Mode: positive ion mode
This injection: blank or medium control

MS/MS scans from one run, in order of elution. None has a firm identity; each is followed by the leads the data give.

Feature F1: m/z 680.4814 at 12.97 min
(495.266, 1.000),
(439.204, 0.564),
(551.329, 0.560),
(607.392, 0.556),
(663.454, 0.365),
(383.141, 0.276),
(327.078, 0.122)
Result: Likely Tris(2,4-di-tert-butylphenyl)phosphate, CC(C)(C)c1ccc(OP(=O)(Oc2ccc(C(C)(C)C)cc2C(C)(C)C)Oc2ccc(C(C)(C)C)cc2C(C)(C)C)c(C(C)(C)C)c1 (C42H63O4P, [M+NH4]+).
Annotated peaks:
383.141 = C22H24O4P+
439.204 = C26H32O4P+
495.266 = C30H40O4P+
551.329 = C34H48O4P+
607.392 = C38H56O4P+ (C4H11N lost)
663.454 = C42H64O4P+ (NH3 lost)
Structure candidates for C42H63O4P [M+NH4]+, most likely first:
0.84 Tris(2,4-di-tert-butylphenyl)phosphate, CC(C)(C)c1ccc(OP(=O)(Oc2ccc(C(C)(C)C)cc2C(C)(C)C)Oc2ccc(C(C)(C)C)cc2C(C)(C)C)c(C(C)(C)C)c1
0.16 other

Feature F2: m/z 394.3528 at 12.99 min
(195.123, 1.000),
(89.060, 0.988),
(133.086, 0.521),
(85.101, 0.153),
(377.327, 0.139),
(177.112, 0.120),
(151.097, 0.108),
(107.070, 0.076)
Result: C21H48NO5+; most likely C21H44O5 as [M+NH4]+. No structure assigned. This scan alone may not settle the call.
Annotated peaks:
85.101 = C6H13+
107.070 = C4H11O3+
151.097 = C6H15O4+
195.123 = C8H19O5+
377.327 = C21H45O5+ (NH3 lost)
Structure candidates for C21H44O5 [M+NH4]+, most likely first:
0.12 2-[2-[2-(2-tridecoxyethoxy)ethoxy]ethoxy]ethanol, CCCCCCCCCCCCCOCCOCCOCCOCCO
0.06 2-[2-[2-(2-tridecan-7-yloxyethoxy)ethoxy]ethoxy]ethanol, CCCCCCC(CCCCCC)OCCOCCOCCOCCO
0.04 CCCCCCCCCCCC(C)OCCOCCOCCOCCO (in silico)
0.78 other

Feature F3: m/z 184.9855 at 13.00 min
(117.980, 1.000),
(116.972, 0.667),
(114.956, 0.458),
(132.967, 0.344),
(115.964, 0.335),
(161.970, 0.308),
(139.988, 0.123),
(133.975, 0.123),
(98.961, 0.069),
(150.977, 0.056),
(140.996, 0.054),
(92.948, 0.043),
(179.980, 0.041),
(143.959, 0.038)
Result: Likely inorganic or metal-containing ion.

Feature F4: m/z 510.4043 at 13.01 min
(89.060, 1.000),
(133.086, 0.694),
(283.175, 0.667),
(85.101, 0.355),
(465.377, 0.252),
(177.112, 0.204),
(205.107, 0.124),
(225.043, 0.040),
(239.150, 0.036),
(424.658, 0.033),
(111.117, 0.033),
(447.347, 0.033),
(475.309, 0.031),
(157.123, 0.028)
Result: C26H56NO8+; most likely C26H52O8 as [M+NH4]+. No structure assigned.
Annotated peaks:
85.101 = C6H13+
89.060 = C4H9O2+
133.086 = C6H13O3+
177.112 = C8H17O4+
205.107 = C9H17O5+
283.175 = C12H27O7+
465.377 = C25H53O7+ (CH3NO lost)

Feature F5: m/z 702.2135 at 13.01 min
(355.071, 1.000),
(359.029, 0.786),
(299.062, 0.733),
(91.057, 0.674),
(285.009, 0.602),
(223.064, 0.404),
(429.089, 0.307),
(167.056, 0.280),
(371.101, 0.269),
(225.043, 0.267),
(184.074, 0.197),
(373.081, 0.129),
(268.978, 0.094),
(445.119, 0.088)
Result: Likely siloxane background ion.

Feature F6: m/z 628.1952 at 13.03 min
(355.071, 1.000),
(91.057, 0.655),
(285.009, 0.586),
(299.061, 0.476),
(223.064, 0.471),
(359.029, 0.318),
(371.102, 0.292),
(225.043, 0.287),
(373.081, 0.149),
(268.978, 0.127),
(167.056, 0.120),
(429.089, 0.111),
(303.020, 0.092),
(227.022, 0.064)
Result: Likely siloxane background ion.

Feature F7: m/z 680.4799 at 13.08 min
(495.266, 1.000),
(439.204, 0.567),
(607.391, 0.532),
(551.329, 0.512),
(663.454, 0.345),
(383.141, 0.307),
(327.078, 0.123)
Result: Likely Tris(2,4-di-tert-butylphenyl)phosphate, CC(C)(C)c1ccc(OP(=O)(Oc2ccc(C(C)(C)C)cc2C(C)(C)C)Oc2ccc(C(C)(C)C)cc2C(C)(C)C)c(C(C)(C)C)c1 (C42H63O4P, [M+NH4]+).
Annotated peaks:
383.141 = C22H24O4P+
439.204 = C26H32O4P+
495.266 = C30H40O4P+
551.329 = C34H48O4P+
607.391 = C38H56O4P+ (C4H11N lost)
663.454 = C42H64O4P+ (NH3 lost)
Structure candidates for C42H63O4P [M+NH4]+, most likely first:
0.84 Tris(2,4-di-tert-butylphenyl)phosphate, CC(C)(C)c1ccc(OP(=O)(Oc2ccc(C(C)(C)C)cc2C(C)(C)C)Oc2ccc(C(C)(C)C)cc2C(C)(C)C)c(C(C)(C)C)c1
0.16 other

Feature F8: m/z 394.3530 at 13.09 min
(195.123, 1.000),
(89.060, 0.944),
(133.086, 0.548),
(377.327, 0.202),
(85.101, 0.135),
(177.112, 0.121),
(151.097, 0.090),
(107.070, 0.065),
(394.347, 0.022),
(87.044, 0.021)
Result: C21H48NO5+; most likely C21H44O5 as [M+NH4]+. No structure assigned. Likely class: Organooxygen compounds. This scan alone may not settle the call.
Annotated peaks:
85.101 = C6H13+
107.070 = C4H11O3+
151.097 = C6H15O4+
195.123 = C8H19O5+
377.327 = C21H45O5+ (NH3 lost)
Structure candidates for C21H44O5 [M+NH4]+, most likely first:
0.12 2-[2-[2-(2-tridecoxyethoxy)ethoxy]ethoxy]ethanol, CCCCCCCCCCCCCOCCOCCOCCOCCO
0.06 2-[2-[2-(2-tridecan-7-yloxyethoxy)ethoxy]ethoxy]ethanol, CCCCCCC(CCCCCC)OCCOCCOCCOCCO
0.04 CCCCCCCCCCCC(C)OCCOCCOCCOCCO (in silico)
0.78 other

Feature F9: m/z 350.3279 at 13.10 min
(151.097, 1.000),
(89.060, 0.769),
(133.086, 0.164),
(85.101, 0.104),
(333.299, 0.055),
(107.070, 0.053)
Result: [M+NH4]+ of C19H40O4; a weak lead is 2-[2-(2-tridecoxyethoxy)ethoxy]ethanol, CCCCCCCCCCCCCOCCOCCOCCO or something close to it.
Annotated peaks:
85.101 = C6H13+
107.070 = C4H11O3+
151.097 = C6H15O4+
333.299 = C19H41O4+ (NH3 lost)
Structure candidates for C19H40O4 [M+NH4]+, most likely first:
0.50 2-[2-(2-tridecoxyethoxy)ethoxy]ethanol, CCCCCCCCCCCCCOCCOCCOCCO
0.09 2-[2-(2-tridecan-2-yloxyethoxy)ethoxy]ethanol, CCCCCCCCCCCC(C)OCCOCCOCCO
0.41 other

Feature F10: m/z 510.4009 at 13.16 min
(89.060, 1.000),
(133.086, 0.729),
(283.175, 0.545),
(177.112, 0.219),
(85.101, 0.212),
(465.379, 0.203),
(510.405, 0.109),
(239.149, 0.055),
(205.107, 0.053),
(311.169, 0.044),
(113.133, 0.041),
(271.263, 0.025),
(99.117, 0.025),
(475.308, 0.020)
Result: C26H56NO8+; most likely C26H52O8 as [M+NH4]+. No structure assigned.
Annotated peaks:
85.101 = C6H13+
89.060 = C4H9O2+
113.133 = C8H17+
133.086 = C6H13O3+
177.112 = C8H17O4+
205.107 = C9H17O5+
239.149 = C10H23O6+
283.175 = C12H27O7+
311.169 = C13H27O8+
465.379 = C25H53O7+ (CH3NO lost)
510.405 = precursor

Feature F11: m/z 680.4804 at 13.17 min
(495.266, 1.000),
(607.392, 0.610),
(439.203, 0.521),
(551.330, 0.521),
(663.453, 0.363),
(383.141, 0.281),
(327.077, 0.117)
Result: Likely Tris(2,4-di-tert-butylphenyl)phosphate, CC(C)(C)c1ccc(OP(=O)(Oc2ccc(C(C)(C)C)cc2C(C)(C)C)Oc2ccc(C(C)(C)C)cc2C(C)(C)C)c(C(C)(C)C)c1 (C42H63O4P, [M+NH4]+).
Annotated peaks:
327.077 = C18H16O4P+
383.141 = C22H24O4P+
439.203 = C26H32O4P+
495.266 = C30H40O4P+
551.330 = C34H48O4P+
607.392 = C38H56O4P+ (C4H11N lost)
663.453 = C42H64O4P+ (NH3 lost)
Structure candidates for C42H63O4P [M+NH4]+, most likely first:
0.84 Tris(2,4-di-tert-butylphenyl)phosphate, CC(C)(C)c1ccc(OP(=O)(Oc2ccc(C(C)(C)C)cc2C(C)(C)C)Oc2ccc(C(C)(C)C)cc2C(C)(C)C)c(C(C)(C)C)c1
0.16 other

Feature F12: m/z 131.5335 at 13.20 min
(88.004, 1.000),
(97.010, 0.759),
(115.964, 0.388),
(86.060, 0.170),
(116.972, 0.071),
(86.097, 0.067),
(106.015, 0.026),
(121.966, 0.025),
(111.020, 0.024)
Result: No formula scored well. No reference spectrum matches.

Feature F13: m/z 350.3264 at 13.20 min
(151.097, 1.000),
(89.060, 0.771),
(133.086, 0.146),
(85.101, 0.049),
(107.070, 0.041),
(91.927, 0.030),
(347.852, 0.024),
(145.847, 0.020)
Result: [M+NH4]+ of C19H40O4; a weak lead is 2-[2-(2-tridecoxyethoxy)ethoxy]ethanol, CCCCCCCCCCCCCOCCOCCOCCO or something close to it. Likely class: Organooxygen compounds.
Annotated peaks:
85.101 = C6H13+
107.070 = C4H11O3+
151.097 = C6H15O4+
Structure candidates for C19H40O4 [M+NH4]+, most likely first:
0.50 2-[2-(2-tridecoxyethoxy)ethoxy]ethanol, CCCCCCCCCCCCCOCCOCCOCCO
0.09 2-[2-(2-tridecan-2-yloxyethoxy)ethoxy]ethanol, CCCCCCCCCCCC(C)OCCOCCOCCO
0.41 other

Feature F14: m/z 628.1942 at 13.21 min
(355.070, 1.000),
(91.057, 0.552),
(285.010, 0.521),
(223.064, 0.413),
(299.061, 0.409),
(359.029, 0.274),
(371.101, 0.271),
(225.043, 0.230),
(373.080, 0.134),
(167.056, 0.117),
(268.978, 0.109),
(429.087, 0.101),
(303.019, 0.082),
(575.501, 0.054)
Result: Likely siloxane background ion.

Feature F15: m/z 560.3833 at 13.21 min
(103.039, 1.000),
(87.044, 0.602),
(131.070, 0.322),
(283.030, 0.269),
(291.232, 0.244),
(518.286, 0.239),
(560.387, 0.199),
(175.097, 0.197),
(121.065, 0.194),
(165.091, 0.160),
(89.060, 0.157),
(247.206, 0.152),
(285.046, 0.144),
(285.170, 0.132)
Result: [M+NH4]+ of C29H50O9; a weak lead is CCCCCCCCCc1ccc(OCCOCCOCCOCCOCCOCCOCC(=O)O)cc1 or something close to it. This scan alone may not settle the call.
Annotated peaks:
87.044 = C4H7O2+
89.060 = C4H9O2+
103.039 = C4H7O3+
121.065 = C8H9O+
131.070 = C6H11O3+
165.091 = C10H13O2+
175.097 = C8H15O4+
247.206 = C17H27O+
285.170 = C15H25O5+
291.232 = C19H31O2+
Structure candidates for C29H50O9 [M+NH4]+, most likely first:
0.32 CCCCCCCCCc1ccc(OCCOCCOCCOCCOCCOCCOCC(=O)O)cc1
0.07 CCC(C)CCC(CC)c1ccc(OCCOCCOCCOCCOCCOCCOCC(=O)O)cc1
0.61 other

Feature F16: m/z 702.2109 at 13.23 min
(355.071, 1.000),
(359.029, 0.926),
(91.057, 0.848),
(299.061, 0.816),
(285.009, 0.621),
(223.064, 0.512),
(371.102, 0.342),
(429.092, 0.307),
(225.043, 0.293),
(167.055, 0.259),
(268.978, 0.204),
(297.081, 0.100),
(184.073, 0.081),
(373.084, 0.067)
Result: Likely siloxane background ion.

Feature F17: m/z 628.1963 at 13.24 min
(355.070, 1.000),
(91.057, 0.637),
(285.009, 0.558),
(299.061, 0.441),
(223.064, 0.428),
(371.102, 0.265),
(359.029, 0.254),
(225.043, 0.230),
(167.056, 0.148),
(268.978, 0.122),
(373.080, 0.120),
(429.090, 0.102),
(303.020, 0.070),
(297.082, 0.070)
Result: Likely siloxane background ion.

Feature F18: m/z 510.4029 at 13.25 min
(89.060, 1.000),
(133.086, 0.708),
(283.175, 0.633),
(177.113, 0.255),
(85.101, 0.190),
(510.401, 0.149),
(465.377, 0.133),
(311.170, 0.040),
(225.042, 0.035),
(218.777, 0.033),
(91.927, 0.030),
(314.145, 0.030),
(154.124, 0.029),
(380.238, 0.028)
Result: C26H56NO8+; most likely C26H52O8 as [M+NH4]+. No structure assigned.
Annotated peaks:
85.101 = C6H13+
89.060 = C4H9O2+
133.086 = C6H13O3+
177.113 = C8H17O4+
283.175 = C12H27O7+
465.377 = C25H53O7+ (CH3NO lost)
510.401 = precursor

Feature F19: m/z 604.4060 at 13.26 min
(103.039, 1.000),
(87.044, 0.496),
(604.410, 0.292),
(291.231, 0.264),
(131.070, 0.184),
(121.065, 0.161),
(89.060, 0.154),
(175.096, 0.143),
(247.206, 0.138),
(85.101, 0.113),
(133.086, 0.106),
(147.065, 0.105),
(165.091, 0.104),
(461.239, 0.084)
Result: [M+NH4]+ of C31H54O10; a weak lead is CCCCCCCCCc1ccc(OCCOCCOCCOCCOCCOCCOCCOCC(=O)O)cc1 or something close to it.
Annotated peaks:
85.101 = C6H13+
87.044 = C4H7O2+
89.060 = C4H9O2+
103.039 = C4H7O3+
121.065 = C8H9O+
131.070 = C6H11O3+
133.086 = C6H13O3+
147.065 = C6H11O4+
165.091 = C10H13O2+
175.096 = C8H15O4+
247.206 = C17H27O+
291.231 = C19H31O2+
461.239 = C22H37O10+
604.410 = precursor
Structure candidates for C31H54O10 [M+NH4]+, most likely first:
0.39 CCCCCCCCCc1ccc(OCCOCCOCCOCCOCCOCCOCCOCC(=O)O)cc1
0.05 CCC(C)CCC(CC)c1ccc(OCCOCCOCCOCCOCCOCCOCCOCC(=O)O)cc1
0.03 CCCCCCC(C)(C)c1ccc(OCCOCCOCCOCCOCCOCCOCCOCC(=O)O)cc1 (in silico)
0.53 other

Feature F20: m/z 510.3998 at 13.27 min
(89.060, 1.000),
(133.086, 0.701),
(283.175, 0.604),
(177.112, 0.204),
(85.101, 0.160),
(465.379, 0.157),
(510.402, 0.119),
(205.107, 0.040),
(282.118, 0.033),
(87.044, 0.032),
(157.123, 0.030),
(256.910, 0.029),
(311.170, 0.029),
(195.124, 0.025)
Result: C26H56NO8+; most likely C26H52O8 as [M+NH4]+. No structure assigned.
Annotated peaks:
85.101 = C6H13+
89.060 = C4H9O2+
133.086 = C6H13O3+
177.112 = C8H17O4+
283.175 = C12H27O7+
465.379 = C25H53O7+ (CH3NO lost)
510.402 = precursor

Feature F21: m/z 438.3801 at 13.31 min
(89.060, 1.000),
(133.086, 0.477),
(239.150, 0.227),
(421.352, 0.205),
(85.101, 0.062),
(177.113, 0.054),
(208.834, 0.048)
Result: C23H52NO6+; most likely C23H48O6 as [M+NH4]+. No structure assigned. This scan alone may not settle the call.
Annotated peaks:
85.101 = C6H13+
239.150 = C10H23O6+
421.352 = C23H49O6+ (NH3 lost)
Structure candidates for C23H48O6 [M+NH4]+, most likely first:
0.27 2-[2-[2-[2-(2-tridecoxyethoxy)ethoxy]ethoxy]ethoxy]ethanol, CCCCCCCCCCCCCOCCOCCOCCOCCOCCO
0.73 other

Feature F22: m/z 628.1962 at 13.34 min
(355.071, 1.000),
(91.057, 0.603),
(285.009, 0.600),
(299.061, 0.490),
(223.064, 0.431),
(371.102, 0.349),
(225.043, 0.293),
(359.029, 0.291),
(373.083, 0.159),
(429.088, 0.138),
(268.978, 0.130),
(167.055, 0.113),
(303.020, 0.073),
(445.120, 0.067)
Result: Likely siloxane background ion.

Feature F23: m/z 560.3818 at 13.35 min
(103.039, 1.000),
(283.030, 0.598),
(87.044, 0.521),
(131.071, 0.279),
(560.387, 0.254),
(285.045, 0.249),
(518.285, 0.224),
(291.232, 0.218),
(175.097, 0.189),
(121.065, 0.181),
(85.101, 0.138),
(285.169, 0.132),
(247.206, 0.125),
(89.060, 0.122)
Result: [M+NH4]+ of C29H50O9; a weak lead is CCCCCCCCCc1ccc(OCCOCCOCCOCCOCCOCCOCC(=O)O)cc1 or something close to it. This scan alone may not settle the call.
Annotated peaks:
85.101 = C6H13+
87.044 = C4H7O2+
89.060 = C4H9O2+
103.039 = C4H7O3+
121.065 = C8H9O+
131.071 = C6H11O3+
175.097 = C8H15O4+
247.206 = C17H27O+
285.169 = C15H25O5+
291.232 = C19H31O2+
Structure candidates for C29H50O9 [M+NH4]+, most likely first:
0.32 CCCCCCCCCc1ccc(OCCOCCOCCOCCOCCOCCOCC(=O)O)cc1
0.07 CCC(C)CCC(CC)c1ccc(OCCOCCOCCOCCOCCOCCOCC(=O)O)cc1
0.61 other

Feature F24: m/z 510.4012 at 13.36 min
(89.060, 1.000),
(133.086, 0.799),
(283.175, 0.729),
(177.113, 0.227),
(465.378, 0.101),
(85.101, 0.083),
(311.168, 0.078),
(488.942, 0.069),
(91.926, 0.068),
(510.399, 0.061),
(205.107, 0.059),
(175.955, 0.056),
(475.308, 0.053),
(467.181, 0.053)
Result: C26H56NO8+; most likely C26H52O8 as [M+NH4]+. No structure assigned.
Annotated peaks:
85.101 = C6H13+
89.060 = C4H9O2+
133.086 = C6H13O3+
177.113 = C8H17O4+
205.107 = C9H17O5+
283.175 = C12H27O7+
311.168 = C13H27O8+
465.378 = C25H53O7+ (CH3NO lost)
510.399 = precursor

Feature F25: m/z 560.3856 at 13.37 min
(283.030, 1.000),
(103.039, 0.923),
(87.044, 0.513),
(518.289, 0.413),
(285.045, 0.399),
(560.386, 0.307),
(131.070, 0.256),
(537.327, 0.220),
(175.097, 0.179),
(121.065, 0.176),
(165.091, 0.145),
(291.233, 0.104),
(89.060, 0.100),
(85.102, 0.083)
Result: Fragments with one fitting formula: 103.039 C4H7O3+, 89.060 C4H9O2+, 87.044 C4H7O2+, 85.102 C6H13+. No formula scored well. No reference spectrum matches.

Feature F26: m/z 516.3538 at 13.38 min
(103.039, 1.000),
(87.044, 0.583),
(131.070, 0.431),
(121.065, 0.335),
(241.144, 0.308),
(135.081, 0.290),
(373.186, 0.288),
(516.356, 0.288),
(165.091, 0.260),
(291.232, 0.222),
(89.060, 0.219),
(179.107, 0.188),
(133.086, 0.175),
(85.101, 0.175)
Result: [M+NH4]+ of C27H46O8; a weak lead is CCCCCCCCCc1ccc(OCCOCCOCCOCCOCCOCC(=O)O)cc1 or something close to it.
Annotated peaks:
85.101 = C6H13+
87.044 = C4H7O2+
103.039 = C4H7O3+
121.065 = C8H9O+
131.070 = C6H11O3+
135.081 = C9H11O+
165.091 = C10H13O2+
179.107 = C11H15O2+
241.144 = C13H21O4+
291.232 = C19H31O2+
373.186 = C18H29O8+
516.356 = precursor
Structure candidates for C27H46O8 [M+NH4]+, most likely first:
0.42 CCCCCCCCCc1ccc(OCCOCCOCCOCCOCCOCC(=O)O)cc1
0.08 CCC(C)CCC(CC)c1ccc(OCCOCCOCCOCCOCCOCC(=O)O)cc1
0.50 other

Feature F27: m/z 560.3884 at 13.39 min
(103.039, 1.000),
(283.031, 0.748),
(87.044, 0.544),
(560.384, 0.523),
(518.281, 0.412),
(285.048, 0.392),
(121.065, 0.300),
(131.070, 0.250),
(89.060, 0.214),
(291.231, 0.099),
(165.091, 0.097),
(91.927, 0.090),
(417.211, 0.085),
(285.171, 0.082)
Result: Fragments with one fitting formula: 103.039 C4H7O3+, 89.060 C4H9O2+, 87.044 C4H7O2+. Commonly read as 89.060 (polyethylene glycol unit), though other structures fit. No formula scored well. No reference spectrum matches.

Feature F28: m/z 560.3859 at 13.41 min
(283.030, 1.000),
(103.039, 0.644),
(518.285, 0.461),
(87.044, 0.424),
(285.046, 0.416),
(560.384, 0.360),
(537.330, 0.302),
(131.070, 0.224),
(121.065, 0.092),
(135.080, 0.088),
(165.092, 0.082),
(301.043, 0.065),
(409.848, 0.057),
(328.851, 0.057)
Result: Fragments with one fitting formula: 103.039 C4H7O3+, 87.044 C4H7O2+. No formula scored well. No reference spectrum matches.

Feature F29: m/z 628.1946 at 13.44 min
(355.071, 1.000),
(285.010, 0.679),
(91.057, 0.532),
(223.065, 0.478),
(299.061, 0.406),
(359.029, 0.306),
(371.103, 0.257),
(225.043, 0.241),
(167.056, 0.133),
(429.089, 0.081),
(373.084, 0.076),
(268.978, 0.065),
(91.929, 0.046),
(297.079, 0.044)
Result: Likely siloxane background ion.
